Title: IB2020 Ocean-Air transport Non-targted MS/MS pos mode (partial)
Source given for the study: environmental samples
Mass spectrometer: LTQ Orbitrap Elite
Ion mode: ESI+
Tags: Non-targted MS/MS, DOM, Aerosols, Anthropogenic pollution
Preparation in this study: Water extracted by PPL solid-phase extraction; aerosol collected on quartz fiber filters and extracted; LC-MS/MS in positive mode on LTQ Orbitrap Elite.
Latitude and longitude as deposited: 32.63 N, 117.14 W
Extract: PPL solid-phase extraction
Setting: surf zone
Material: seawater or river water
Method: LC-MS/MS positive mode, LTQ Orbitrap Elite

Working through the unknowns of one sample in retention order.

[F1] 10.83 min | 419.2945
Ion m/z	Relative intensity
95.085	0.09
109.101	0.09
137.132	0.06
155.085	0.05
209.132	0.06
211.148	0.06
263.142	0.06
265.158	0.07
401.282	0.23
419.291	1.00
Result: Ion formula probably C29H39O2+. A better scan would help confirm this.
Fragment ions: 419.291 C29H39O2+ precursor; 401.282 C29H37O+ (H2O lost); 265.158 C19H21O+; 263.142 C19H19O+; 211.148 C16H19+; 209.132 C16H17+; 155.085 C12H11+; 137.132 C10H17+; 109.101 C8H13+; 95.085 C7H11+

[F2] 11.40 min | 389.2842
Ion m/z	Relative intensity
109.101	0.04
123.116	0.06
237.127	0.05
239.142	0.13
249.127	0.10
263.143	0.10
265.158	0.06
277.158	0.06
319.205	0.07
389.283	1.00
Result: Ion formula probably C28H37O+.
Candidates for C28H36O [M+H]+, with the chance of each: CC(C)C(C)C=CC(C)C1CC=C2C3=C(CCC21C)C1(C)C=CC(=O)C=C1C=C3 (in silico) 0.10; other 0.90
Fragment ions: 389.283 C28H37O+ precursor; 319.205 C23H27O+ (C5H10 lost); 277.158 C20H21O+; 265.158 C19H21O+; 263.143 C19H19O+; 249.127 C18H17O+; 239.142 C17H19O+; 237.127 C17H17O+; 123.116 C9H15+; 109.101 C8H13+

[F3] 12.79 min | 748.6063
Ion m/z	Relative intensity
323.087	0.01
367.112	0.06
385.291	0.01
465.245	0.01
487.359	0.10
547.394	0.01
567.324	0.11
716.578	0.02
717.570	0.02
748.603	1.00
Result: Precursor loses CH4O to 716.578. Formula: undetermined. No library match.

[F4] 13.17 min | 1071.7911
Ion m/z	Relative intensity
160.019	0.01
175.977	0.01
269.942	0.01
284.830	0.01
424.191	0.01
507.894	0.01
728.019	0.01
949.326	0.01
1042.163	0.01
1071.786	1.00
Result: Ion formula probably C58H112NaO15+. Another ion of the same compound would help confirm this.

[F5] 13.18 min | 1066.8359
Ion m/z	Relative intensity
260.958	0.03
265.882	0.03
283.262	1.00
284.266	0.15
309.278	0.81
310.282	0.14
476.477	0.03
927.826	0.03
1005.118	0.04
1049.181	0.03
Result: Likely formula C58H112O15 ([M+NH4]+, ion C58H116NO15+).
Candidates for C58H112O15 [M+NH4]+, with the chance of each: CCCCCCCCC=CCCCCCCCC(=O)OCCOCCOCCOCCOCCOCCOCCOCCOCCOCCOCCOCCOC(=O)CCCCCCCCCCCCCCC (in silico) 0.18; other 0.82
Fragment ions: 309.278 C20H37O2+; 283.262 C18H35O2+

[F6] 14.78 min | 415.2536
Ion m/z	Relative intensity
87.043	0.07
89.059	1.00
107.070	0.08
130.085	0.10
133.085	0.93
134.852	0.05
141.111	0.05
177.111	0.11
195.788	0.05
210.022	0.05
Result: Candidate ion formulas, none certain: C18H39O10+, score 0.64. If right, neutral C18H38O10, [M+H]+. Under C18H39O10+: peaks explained: 177.111 C8H17O4+, 133.085 C6H13O3+, 107.070 C4H11O3+, 89.059 C4H9O2+, 87.043 C4H7O2+. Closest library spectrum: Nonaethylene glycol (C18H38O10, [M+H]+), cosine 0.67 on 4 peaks; too weak to name it.
